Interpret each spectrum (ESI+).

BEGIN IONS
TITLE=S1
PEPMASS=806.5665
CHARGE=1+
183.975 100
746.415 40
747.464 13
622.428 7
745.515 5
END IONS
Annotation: Tentative composition C46H81NO8P+. Retention time: 17.2 min.

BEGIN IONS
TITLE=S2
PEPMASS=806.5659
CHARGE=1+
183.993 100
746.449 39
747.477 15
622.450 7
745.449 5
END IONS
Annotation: The ion is C46H81NO8P+. This scan alone may not settle the call. Retention time: 17.5 min.

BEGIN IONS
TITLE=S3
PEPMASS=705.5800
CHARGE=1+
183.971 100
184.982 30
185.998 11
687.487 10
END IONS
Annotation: Tentative composition C40H82O7P+. This scan alone may not settle the call. Much of the strong signal is not assigned to this ion. Retention time: 18.2 min.

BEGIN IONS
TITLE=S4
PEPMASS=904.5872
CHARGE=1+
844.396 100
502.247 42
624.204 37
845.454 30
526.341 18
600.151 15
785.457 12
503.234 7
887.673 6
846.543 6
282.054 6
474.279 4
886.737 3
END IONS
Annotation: Tentative composition C47H87NO13P+. Much of the strong signal is not assigned to this ion. Retention time: 16.9 min.

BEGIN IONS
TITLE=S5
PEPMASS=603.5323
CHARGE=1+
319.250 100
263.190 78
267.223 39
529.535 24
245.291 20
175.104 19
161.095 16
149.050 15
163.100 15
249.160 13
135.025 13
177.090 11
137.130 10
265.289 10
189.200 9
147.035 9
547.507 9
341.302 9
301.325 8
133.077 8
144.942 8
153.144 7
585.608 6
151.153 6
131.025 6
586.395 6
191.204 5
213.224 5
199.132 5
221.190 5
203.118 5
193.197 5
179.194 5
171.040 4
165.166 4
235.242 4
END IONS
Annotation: Tentative composition C39H71O4+. Much of the strong signal is not assigned to this ion. Retention time: 17.0 min.

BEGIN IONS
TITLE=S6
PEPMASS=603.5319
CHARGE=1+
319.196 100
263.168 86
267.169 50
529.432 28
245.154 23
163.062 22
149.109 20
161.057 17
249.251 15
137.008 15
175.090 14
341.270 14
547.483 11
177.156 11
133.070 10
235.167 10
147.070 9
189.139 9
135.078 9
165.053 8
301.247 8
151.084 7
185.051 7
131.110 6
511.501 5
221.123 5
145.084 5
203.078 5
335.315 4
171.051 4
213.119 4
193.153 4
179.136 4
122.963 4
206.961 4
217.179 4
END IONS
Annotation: The ion is C39H71O4+. This scan alone may not settle the call. Much of the strong signal is not assigned to this ion. Retention time: 17.1 min.

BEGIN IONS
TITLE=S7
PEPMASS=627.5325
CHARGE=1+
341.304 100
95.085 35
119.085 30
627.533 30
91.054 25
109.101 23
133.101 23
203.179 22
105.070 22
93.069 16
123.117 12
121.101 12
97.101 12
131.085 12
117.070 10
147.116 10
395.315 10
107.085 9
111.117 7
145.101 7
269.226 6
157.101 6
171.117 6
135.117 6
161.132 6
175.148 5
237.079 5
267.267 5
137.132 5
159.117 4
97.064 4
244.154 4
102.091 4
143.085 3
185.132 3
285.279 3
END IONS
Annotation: Tentative composition C41H71O4+. Retention time: 17.1 min.
Peak assignments: 627.533 C41H71O4+ (precursor) | 395.315 C24H43O4+ | 341.304 C21H41O3+ | 269.226 C20H29+ | 267.267 C18H35O+ | 203.179 C15H23+ | 175.148 C13H19+ | 171.117 C13H15+ | 161.132 C12H17+ | 157.101 C12H13+ | 147.116 C11H15+ | 145.101 C11H13+ | 137.132 C10H17+ | 135.117 C10H15+ | 133.101 C10H13+ | 131.085 C10H11+ | 123.117 C9H15+ | 121.101 C9H13+ | 119.085 C9H11+ | 117.070 C9H9+ | 111.117 C8H15+ | 109.101 C8H13+ | 107.085 C8H11+ | 105.070 C8H9+ | 97.101 C7H13+ | 95.085 C7H11+ | 93.069 C7H9+ | 91.054 C7H7+

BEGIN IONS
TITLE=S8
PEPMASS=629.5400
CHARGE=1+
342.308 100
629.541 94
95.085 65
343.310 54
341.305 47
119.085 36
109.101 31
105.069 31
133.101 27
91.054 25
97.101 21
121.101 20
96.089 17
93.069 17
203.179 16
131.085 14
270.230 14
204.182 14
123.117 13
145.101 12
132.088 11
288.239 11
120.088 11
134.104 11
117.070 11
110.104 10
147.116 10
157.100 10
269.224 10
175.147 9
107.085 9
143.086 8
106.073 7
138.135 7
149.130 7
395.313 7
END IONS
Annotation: Tentative composition C41H71O4+. What was isolated is the M+2 isotope of that ion. Retention time: 16.9 min.

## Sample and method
Organism: Homo sapiens
Mass spectrometer: LTQ Velos ETD
This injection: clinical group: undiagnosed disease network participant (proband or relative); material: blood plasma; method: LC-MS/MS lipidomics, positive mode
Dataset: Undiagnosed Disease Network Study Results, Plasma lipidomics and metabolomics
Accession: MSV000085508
